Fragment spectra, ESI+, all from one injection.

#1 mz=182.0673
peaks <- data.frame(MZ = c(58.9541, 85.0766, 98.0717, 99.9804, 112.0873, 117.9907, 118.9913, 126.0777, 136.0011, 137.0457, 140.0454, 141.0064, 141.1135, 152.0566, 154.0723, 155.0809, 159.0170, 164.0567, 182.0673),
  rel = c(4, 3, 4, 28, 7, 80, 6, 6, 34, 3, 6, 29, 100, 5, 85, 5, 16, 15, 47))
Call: Best ion formula, uncertain: C6H8N5O2+. Much of the strong signal is not assigned to this ion.

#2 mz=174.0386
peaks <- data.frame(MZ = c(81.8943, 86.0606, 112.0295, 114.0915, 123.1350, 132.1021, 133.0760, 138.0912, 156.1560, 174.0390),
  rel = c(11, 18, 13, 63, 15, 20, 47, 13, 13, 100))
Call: The ion is C5H5N5NaO+. Another ion of the same compound would help confirm this.

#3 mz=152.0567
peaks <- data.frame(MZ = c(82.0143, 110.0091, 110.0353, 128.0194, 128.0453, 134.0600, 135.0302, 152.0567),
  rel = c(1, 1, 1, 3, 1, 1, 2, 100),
  ion = c(NA, NA, "C4H4N3O+", NA, NA, NA, "C5H3N4O+", "C5H6N5O+ (precursor)"))
Call: The ion is C5H6N5O+.
